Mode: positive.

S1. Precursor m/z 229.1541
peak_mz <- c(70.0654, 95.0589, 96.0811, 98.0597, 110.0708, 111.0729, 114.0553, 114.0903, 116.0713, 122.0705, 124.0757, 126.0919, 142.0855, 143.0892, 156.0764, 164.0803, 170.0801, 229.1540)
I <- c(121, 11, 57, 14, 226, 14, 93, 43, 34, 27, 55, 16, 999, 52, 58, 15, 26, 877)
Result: Likely Tmap, CC(C(=O)N1CCCC1C(=O)[O-])[N+](C)(C)C (C11H21N2O3, [M]+). RT = 0.4 min.
Possible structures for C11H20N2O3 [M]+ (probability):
Tmap, CC(C(=O)N1CCCC1C(=O)[O-])[N+](C)(C)C 77%
none of these 23%
Peak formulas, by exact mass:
229.1540 C11H21N2O3+ (precursor)
142.0855 C7H12NO2+ (C4H9NO lost)
124.0757 C7H10NO+
114.0903 C6H12NO+
114.0553 C5H8NO2+
96.0811 C6H10N+
70.0654 C4H8N+ pyrrolinium (proline/pyrrolidine immonium)

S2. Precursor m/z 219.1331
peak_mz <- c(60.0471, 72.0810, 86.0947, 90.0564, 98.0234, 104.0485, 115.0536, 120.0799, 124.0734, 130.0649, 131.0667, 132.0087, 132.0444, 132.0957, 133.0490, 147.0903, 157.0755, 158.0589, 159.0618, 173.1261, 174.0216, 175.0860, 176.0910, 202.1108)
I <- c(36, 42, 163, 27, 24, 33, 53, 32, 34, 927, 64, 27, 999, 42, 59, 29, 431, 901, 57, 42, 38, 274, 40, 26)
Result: The ion is C9H19N2O4+. Some main peaks are unassigned, so the spectrum may be mixed. RT = 0.5 min

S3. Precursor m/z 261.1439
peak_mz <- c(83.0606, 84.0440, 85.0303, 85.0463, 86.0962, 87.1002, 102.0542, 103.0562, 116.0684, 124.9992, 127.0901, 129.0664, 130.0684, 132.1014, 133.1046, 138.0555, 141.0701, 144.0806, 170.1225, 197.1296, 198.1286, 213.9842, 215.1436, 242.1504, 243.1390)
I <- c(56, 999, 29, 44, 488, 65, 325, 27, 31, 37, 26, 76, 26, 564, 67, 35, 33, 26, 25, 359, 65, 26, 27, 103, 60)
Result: Likely formula C11H20N2O5 ([M+H]+, ion C11H21N2O5+). Class: Carboxylic acids and derivatives. A better scan would help confirm this. RT = 0.6 min.
Possible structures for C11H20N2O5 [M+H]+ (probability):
Glu-Leu, CC(C)CC(NC(=O)C(N)CCC(=O)O)C(=O)O 7%
gamma-Glu-Ile, CCC(C)C(NC(=O)CCC(N)C(=O)O)C(=O)O 3%
none of these 90%
Peak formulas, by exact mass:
132.1014 C6H14NO2+
102.0542 C4H8NO2+
86.0962 C5H12N+
84.0440 C4H6NO+
83.0606 C4H7N2+

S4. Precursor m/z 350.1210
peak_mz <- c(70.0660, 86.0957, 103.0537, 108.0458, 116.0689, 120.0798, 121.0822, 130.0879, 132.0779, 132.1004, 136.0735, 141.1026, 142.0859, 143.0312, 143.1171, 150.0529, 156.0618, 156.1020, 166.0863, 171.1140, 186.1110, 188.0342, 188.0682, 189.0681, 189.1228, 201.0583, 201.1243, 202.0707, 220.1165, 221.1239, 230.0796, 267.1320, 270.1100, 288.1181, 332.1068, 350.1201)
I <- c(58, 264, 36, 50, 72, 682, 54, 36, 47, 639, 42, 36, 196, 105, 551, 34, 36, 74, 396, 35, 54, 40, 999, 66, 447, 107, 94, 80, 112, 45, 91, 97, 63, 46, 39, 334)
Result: Likely O=CC(NC(Cc1ccccc1)C(=O)O)C(O)C(O)C(O)CO (C15H21NO7, [M+Na]+). RT = 0.6 min.
Possible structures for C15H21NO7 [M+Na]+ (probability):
O=CC(NC(Cc1ccccc1)C(=O)O)C(O)C(O)C(O)CO 74%
none of these 26%
Peak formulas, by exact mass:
350.1201 C15H21NNaO7+ (precursor)
288.1181 C14H19NNaO4+ (CH2O3 lost)
270.1100 C14H17NNaO3+ (CH4O4 lost)
230.0796 C13H12NO3+
220.1165 C9H18NO5+
202.0707 C8H12NO5+
201.1243 C12H18NaO+
189.0681 C15H9+
188.0682 C9H11NNaO2+
188.0342 C10H6NO3+
186.1110 C9H16NO3+
166.0863 C9H12NO2+ (*NC(Cc1ccccc1)C(=O)O)
156.1020 C8H14NO2+
143.0312 C4H8NaO4+
142.0859 C7H12NO2+
136.0735 C6H11NNaO+
132.1004 C6H14NO2+
132.0779 C7H11NNa+
120.0798 C8H10N+ phenylalanine immonium
86.0957 C5H12N+

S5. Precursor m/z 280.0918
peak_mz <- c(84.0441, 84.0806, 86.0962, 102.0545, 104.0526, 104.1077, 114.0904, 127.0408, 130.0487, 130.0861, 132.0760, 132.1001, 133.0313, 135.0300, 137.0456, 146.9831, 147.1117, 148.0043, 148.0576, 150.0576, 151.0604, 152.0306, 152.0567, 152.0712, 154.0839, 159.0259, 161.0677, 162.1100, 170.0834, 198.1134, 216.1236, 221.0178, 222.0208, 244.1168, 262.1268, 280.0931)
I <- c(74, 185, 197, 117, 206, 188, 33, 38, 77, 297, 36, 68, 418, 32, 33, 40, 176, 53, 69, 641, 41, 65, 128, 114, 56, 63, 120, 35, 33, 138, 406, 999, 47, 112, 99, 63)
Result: Tentatively Glycero-3-phosphocholine, C[N+](C)(C)CCOP(=O)([O-])OCC(O)CO (C8H20NO6P, [M+Na]+). RT = 0.3 min

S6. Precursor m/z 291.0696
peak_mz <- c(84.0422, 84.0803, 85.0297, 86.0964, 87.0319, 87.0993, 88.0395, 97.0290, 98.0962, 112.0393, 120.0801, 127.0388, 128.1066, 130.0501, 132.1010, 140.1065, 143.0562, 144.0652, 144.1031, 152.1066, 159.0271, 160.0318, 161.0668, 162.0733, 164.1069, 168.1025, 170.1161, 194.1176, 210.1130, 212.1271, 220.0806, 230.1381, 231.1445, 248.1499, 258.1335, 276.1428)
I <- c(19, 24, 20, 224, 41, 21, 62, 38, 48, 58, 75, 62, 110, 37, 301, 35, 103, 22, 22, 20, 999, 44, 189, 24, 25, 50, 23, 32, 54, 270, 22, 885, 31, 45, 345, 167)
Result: Likely Inosine, O=c1nc[nH]c2c1ncn2C1OC(CO)C(O)C1O (C10H12N4O5, [M+Na]+). RT = 0.4 min

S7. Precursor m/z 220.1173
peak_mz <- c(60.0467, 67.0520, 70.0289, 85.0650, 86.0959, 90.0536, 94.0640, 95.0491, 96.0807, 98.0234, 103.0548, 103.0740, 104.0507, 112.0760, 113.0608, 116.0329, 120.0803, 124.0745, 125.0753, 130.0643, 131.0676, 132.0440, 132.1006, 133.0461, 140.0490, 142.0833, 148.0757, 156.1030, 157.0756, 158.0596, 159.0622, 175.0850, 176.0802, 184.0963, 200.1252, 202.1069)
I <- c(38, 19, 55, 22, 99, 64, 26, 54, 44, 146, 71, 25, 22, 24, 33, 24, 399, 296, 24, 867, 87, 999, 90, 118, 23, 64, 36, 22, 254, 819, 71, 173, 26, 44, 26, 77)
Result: Likely pantothenic acid, CC(C)(CO)C(O)C(=O)NCCC(=O)O (C9H17NO5, [M+H]+). RT = 0.5 min.
Possible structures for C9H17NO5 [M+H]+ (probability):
pantothenic acid, CC(C)(CO)C(O)C(=O)NCCC(=O)O 80%
3-[(2,4-dihydroxy-4-methylpentanoyl)amino]propanoic acid, CC(C)(O)CC(O)C(=O)NCCC(=O)O 3%
none of these 17%
Peak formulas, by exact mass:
202.1069 C9H16NO4+ (H2O lost)
184.0963 C9H14NO3+ (2 H2O lost)
132.1006 C6H14NO2+ (C3H4O3 lost)
132.0440 C8H6NO+ (CH12O4 lost)
130.0643 C9H8N+ (H10O5 lost)
124.0745 C7H10NO+ (C2H8O4 lost)
120.0803 C8H10N+
103.0548 C8H7+
98.0234 C4H4NO2+
96.0807 C6H10N+
95.0491 C6H7O+
86.0959 C5H12N+
70.0289 C3H4NO+

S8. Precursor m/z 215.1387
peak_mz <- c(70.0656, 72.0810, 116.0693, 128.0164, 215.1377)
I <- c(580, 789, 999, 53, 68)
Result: Likely Valylproline, CC(C)C(N)C(=O)N1CCCC1C(=O)O or a close isomer (C10H18N2O3, [M+H]+). Class: Carboxylic acids and derivatives. RT = 0.4 min.
Possible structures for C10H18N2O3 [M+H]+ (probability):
Valylproline, CC(C)C(N)C(=O)N1CCCC1C(=O)O 76%
none of these 24%
Peak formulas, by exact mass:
215.1377 C10H19N2O3+ (precursor)
116.0693 C5H10NO2+ (C5H9NO lost)
72.0810 C4H10N+
70.0656 C4H8N+

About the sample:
Source given for the study: food metagenome
MS platform: maXis
Run details: method: C18 reverse phase, positive ESI, maXis Impact HD; extract: ethanol-water; material: food
Project: GFOP - Food - Plate1-26;28
